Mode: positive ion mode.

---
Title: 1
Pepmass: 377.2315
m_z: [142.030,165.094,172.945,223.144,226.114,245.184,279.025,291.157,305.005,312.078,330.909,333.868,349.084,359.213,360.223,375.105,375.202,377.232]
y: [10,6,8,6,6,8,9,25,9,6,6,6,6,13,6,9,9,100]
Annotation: Best ion formula, uncertain: C20H34NaO5+. This scan alone may not settle the call. Retention time: 478 s.

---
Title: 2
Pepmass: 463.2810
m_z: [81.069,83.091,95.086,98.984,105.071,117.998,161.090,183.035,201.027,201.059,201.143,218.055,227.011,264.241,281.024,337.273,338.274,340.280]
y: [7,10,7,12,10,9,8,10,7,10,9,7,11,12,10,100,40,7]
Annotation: [M+H]+ of C23H43O7P; probably CCCCCC=CCC=CCCCCCCCC(=O)OCC(O)COP(=O)(O)OCC or a near isomer. Retention time: 479 s.
Ranked candidates for C23H43O7P [M+H]+: CCCCCC=CCC=CCCCCCCCC(=O)OCC(O)COP(=O)(O)OCC: 0.72 | something else: 0.28
Annotated peaks: m/z 81.069 C6H9+ | m/z 95.086 C7H11+ | m/z 98.984 H4O4P+ | m/z 105.071 C8H9+ | m/z 337.273 C21H37O3+

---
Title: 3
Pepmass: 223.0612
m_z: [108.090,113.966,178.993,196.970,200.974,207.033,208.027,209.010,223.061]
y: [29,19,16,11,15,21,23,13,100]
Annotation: Likely siloxane background ion. This scan alone may not settle the call. Retention time: 480 s.

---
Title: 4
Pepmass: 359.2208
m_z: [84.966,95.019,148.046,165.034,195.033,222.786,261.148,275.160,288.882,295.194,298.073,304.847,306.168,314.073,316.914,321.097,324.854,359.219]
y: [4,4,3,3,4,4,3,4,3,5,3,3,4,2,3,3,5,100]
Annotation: Best ion formula, uncertain: C20H32NaO4+. This scan alone may not settle the call. Retention time: 488 s.

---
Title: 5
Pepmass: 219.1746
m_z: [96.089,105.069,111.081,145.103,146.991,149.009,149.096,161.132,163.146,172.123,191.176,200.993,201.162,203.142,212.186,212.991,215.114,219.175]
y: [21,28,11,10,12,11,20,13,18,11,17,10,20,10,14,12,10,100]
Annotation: Best ion formula, uncertain: C15H23O+. Retention time: 493 s.

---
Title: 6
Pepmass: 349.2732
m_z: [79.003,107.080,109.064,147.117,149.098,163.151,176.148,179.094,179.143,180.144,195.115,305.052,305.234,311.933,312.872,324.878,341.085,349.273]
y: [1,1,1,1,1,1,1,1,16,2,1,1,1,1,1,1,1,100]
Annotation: Best ion formula, uncertain: C22H37O3+. Retention time: 499 s.
Ranked candidates for C22H36O3 [M+H]+: 12,15-Epoxy-13,14-dimethyleicosa-10,12,14-trienoic acid, CCCCCc1oc(C=CCCCCCCCCC(=O)O)c(C)c1C: 0.05 | CCCC=Cc1oc(CCCCCCCCCCC(=O)O)c(C)c1C: 0.04 | CC12CCC(O)CC1CCC1(C)C2CCC2(C)C1CCC21OCCO1: 0.04 | something else: 0.87
Annotated peaks: m/z 109.064 C7H9O+ | m/z 147.117 C11H15+ | m/z 179.143 C12H19O+ | m/z 349.273 precursor

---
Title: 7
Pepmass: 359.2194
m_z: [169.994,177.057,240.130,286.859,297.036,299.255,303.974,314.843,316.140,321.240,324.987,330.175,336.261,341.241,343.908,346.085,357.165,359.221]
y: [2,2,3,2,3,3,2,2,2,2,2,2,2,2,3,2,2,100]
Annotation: Best ion formula, uncertain: C20H32NaO4+. Another ion of the same compound would help confirm this. Retention time: 514 s.

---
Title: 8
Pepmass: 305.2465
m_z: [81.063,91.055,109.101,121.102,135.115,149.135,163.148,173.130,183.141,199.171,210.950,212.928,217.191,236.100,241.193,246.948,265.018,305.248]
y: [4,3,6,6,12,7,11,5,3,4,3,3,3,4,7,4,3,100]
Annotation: Composition C20H33O2+; not identified further. Retention time: 520 s.

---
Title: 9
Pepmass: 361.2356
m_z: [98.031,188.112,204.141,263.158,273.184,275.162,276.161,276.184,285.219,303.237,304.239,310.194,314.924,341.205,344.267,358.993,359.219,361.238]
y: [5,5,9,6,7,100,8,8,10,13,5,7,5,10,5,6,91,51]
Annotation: Best ion formula, uncertain: C22H33O4+. This scan alone may not settle the call. Retention time: 534 s.

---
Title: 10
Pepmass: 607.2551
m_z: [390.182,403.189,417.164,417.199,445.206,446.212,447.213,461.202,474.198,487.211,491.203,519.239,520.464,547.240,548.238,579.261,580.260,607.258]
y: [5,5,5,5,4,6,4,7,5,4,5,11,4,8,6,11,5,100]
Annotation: Best ion formula, uncertain: C35H35N4O6+. This scan alone may not settle the call. Retention time: 539 s.
Annotated peaks: m/z 446.212 C31H28NO2+ | m/z 519.239 C32H31N4O3+ (loss of C3H4O3) | m/z 579.261 C34H35N4O5+ (loss of CO) | m/z 607.258 precursor

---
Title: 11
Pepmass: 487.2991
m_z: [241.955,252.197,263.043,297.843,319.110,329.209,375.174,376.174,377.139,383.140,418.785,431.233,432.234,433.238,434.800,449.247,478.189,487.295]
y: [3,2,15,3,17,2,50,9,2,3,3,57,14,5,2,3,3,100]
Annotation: Best ion formula, uncertain: C29H44O4P+. Class: Organic phosphoric acids and derivatives. This scan alone may not settle the call. Retention time: 540 s.
Ranked candidates for C29H43O4P [M+H]+: CC(C)(C)c1cc2c(c(C(C)(C)C)c1)OP(=O)(O)Oc1c(cc(C(C)(C)C)cc1C(C)(C)C)C2: 0.30 | CC(C)(C)c1cc(C(C)(C)C)c2cc1Cc1cc(c(C(C)(C)C)cc1C(C)(C)C)OP(=O)(O)O2: 0.05 | COP1(=O)Oc2c(cc(C(C)(C)C)cc2C(C)(C)C)-c2cc(C(C)(C)C)cc(C(C)(C)C)c2O1: 0.04 | CC(C)(C)c1cc2c(cc1C(C)(C)C)OP(=O)(O)Oc1cc(C(C)(C)C)c(C(C)(C)C)cc1C2: 0.03 | something else: 0.58
Annotated peaks: m/z 263.043 C13H12O4P+ | m/z 319.110 C17H20O4P+ | m/z 375.174 C21H28O4P+ | m/z 431.233 C25H36O4P+ (loss of C4H8) | m/z 487.295 precursor

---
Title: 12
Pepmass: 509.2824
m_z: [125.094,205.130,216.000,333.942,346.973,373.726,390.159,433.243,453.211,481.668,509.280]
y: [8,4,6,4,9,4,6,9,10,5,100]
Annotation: Best ion formula, uncertain: C29H43NaO4P+. Another ion of the same compound would help confirm this. Retention time: 540 s.

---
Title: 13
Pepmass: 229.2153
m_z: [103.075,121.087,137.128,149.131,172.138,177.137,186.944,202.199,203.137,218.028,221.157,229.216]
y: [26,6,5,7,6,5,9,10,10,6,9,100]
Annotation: Likely formula C14H28O2 ([M+H]+, ion C14H29O2+). Retention time: 541 s.

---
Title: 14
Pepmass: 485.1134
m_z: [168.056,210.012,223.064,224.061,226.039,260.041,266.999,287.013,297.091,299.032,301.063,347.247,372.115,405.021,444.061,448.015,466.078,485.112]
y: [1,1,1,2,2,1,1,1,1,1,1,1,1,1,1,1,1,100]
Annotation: Best ion formula, uncertain: C23H21F3N2NaO3S+. Another ion of the same compound would help confirm this. Retention time: 554 s.

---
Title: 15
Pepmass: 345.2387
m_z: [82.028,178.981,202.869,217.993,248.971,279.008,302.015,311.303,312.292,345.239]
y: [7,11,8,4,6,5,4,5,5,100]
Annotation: Composition C20H34NaO3+; not identified further. Another ion of the same compound would help confirm this. Retention time: 571 s.

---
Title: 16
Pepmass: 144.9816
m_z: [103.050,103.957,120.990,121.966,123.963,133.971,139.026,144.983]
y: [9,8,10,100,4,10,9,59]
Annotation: Best ion formula, uncertain: C5H2N2NaS+. This scan alone may not settle the call. Much of the strong signal is not assigned to this ion. Retention time: 591 s.

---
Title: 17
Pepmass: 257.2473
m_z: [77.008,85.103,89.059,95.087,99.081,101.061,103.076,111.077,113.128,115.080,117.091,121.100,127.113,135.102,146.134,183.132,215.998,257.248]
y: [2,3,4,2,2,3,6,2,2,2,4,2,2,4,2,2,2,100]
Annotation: Composition C16H33O2+; not identified further. Retention time: 608 s.

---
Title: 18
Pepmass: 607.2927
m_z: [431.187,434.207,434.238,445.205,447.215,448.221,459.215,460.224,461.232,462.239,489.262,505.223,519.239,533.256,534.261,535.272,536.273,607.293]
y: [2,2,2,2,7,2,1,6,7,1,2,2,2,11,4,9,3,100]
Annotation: Likely formula C36H38N4O5 ([M+H]+, ion C36H39N4O5+). Class: Tetrapyrroles and derivatives. Retention time: 619 s.
Annotated peaks: m/z 434.238 C26H32N3O3+ | m/z 461.232 C30H29N4O+ | m/z 505.223 C31H29N4O3+ | m/z 519.239 C32H31N4O3+ (loss of C4H8O2) | m/z 533.256 C33H33N4O3+ (loss of C3H6O2) | m/z 535.272 C33H35N4O3+ (loss of C3H4O2) | m/z 607.293 precursor

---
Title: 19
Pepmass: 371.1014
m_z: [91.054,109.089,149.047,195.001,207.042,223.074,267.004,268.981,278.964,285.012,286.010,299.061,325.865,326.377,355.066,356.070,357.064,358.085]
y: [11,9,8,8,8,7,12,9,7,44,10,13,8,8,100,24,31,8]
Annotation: Likely siloxane background ion. Retention time: 620 s.

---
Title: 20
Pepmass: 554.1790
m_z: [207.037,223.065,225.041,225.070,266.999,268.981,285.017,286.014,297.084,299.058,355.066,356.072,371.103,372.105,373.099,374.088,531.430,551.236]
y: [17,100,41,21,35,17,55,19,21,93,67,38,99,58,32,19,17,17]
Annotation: Likely siloxane background ion. Retention time: 621 s.

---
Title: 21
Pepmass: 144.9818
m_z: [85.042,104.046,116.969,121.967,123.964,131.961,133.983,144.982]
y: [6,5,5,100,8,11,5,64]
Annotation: Likely inorganic or metal-containing ion. Retention time: 632 s.

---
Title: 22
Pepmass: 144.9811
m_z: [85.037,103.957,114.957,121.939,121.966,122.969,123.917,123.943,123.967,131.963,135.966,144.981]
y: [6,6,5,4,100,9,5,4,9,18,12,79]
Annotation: Likely inorganic or metal-containing ion. Retention time: 656 s.

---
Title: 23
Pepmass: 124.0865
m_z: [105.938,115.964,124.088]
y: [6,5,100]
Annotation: Best ion formula, uncertain: C6H10N3+. This scan alone may not settle the call. Retention time: 661 s.

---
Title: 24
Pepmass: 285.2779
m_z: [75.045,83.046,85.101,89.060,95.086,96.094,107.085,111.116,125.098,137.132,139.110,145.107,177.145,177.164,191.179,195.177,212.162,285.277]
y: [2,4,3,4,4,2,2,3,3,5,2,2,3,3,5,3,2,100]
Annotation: Best ion formula, uncertain: C18H37O2+. Retention time: 666 s.

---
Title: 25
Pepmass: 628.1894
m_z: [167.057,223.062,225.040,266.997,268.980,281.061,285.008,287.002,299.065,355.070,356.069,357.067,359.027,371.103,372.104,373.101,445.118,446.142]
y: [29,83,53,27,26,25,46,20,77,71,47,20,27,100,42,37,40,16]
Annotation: Likely siloxane background ion. Retention time: 676 s.

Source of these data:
Sample origin: Citrus sinensis
Instrument: maXis 4G
Sample: material: leaf; extract: ethanol (100%)
Title: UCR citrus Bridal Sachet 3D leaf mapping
Keywords: citrus, orange, HLB, greening, leaf
Accession: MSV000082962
